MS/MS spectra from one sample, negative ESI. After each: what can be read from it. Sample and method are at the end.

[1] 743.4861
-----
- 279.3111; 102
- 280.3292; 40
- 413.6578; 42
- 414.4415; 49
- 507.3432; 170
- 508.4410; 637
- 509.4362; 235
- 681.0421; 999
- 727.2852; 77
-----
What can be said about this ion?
Ion formula probably C40H72O10P-. Some main peaks are unassigned, so the spectrum may be mixed. Retention time: 87.0 min. Collision energy 35.

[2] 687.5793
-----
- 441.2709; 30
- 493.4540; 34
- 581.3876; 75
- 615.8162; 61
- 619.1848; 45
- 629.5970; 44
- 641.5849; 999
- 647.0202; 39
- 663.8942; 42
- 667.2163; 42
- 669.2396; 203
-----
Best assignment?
Tentative formulas, best first: C39H80N2O5P- (score 0.11, explains 29%). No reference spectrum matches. Retention time: 86.7 min. Collision energy 35.

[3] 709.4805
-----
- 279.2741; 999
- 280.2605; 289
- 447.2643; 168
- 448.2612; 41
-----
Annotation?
Ion formula probably C40H70O8P-. A better scan would help confirm this. Some main peaks are unassigned, so the spectrum may be mixed. Retention time: 86.9 min. Collision energy 35.

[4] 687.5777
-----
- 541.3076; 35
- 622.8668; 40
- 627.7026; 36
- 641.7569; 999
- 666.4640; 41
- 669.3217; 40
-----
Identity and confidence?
Ion formula probably C40H79O8-. Some main peaks are unassigned, so the spectrum may be mixed. Retention time: 86.7 min. Collision energy 35.

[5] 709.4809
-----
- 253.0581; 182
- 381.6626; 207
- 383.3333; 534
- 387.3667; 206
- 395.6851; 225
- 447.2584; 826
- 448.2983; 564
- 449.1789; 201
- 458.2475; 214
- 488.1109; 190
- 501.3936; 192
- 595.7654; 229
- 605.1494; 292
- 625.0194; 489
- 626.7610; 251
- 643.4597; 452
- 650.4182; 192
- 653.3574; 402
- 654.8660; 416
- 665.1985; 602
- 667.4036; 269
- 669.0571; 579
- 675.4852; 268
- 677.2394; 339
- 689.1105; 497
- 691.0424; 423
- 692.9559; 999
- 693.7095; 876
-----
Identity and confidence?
Ion formula probably C40H70O8P-. A better scan would help confirm this. Some main peaks are unassigned, so the spectrum may be mixed. Retention time: 86.6 min. Collision energy 35.

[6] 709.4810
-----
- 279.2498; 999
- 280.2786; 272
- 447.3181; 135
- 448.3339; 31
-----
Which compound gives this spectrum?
Ion formula probably C40H70O8P-. A better scan would help confirm this. Some main peaks are unassigned, so the spectrum may be mixed. Retention time: 87.3 min. Collision energy 35.

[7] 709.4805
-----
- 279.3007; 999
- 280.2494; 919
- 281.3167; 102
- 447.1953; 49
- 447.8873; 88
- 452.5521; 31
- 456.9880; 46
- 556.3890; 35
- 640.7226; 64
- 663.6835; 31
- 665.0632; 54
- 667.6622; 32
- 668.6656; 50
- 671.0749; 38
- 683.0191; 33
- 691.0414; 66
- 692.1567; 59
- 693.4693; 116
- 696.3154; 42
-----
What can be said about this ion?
Ion formula probably C40H70O8P-. A better scan would help confirm this. Some main peaks are unassigned, so the spectrum may be mixed. Retention time: 86.9 min. Collision energy 35.

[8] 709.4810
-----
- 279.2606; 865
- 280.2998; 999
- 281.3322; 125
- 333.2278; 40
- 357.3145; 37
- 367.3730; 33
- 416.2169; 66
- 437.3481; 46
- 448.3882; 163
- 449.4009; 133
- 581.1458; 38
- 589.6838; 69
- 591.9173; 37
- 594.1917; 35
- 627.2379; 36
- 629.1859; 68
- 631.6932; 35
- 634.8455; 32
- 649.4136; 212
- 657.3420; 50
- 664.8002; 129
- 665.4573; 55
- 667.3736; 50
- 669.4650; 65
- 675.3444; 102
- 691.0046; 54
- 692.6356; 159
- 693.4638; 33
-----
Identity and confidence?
Ion formula probably C40H70O8P-. A better scan would help confirm this. Some main peaks are unassigned, so the spectrum may be mixed. Retention time: 87.3 min. Collision energy 35.

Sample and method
Acquired on: LTQ-FT (Thermo Fisher Scientific)
Sample: a blank or control run
Data set: LC-MS analysis of parsley
